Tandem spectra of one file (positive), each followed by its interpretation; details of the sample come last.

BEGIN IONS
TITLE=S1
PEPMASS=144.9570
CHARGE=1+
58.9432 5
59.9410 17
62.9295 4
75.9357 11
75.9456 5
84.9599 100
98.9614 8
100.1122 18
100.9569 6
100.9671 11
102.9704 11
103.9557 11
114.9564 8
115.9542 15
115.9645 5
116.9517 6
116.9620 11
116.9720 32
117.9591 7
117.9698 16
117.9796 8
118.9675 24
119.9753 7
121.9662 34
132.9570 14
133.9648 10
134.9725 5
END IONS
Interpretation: Likely inorganic or metal-containing ion. Elutes at 0.2 min.

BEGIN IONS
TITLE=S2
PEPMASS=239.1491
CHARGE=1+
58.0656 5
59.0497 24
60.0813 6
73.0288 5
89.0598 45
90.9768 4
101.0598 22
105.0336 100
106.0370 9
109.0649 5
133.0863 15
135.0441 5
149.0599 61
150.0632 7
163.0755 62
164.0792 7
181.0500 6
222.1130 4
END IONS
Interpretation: Tentatively pentaethylene glycol, OCCOCCOCCOCCOCCO (C10H22O6, [M+H]+). Elutes at 0.9 min.
Candidates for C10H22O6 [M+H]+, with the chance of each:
  51% pentaethylene glycol, OCCOCCOCCOCCOCCO
  49% not listed
Peak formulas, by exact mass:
  m/z 59.0497 C3H7O+
  m/z 73.0288 C3H5O2+
  m/z 89.0598 C4H9O2+
  m/z 101.0598 C5H9O2+
  m/z 105.0336 C7H5O+
  m/z 109.0649 C7H9O+
  m/z 133.0863 C6H13O3+

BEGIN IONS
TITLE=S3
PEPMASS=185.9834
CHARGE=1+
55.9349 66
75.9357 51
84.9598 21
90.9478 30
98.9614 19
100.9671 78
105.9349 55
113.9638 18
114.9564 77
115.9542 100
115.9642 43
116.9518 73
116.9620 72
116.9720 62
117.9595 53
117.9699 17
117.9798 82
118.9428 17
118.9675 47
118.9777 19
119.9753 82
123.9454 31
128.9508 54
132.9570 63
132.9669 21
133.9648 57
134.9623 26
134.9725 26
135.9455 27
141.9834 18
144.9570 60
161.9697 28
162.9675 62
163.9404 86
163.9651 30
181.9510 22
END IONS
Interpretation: Likely inorganic or metal-containing ion. Elutes at 0.2 min.

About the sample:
MS platform: Q Exactive
Study design: Pregnant mouse dams were given ampicillin or PBS either before delivery (antepartum) or after birth (postpartum). Fecal and serum samples from dams and infants were profiled by untargeted LC-MS/MS over time to see how maternal antibiotics change the metabolome.
Sample metadata: run type: blank; method: C18 positive mode DDA Q Exactive
Data set: Maternal Infant Mouse Antibiotics
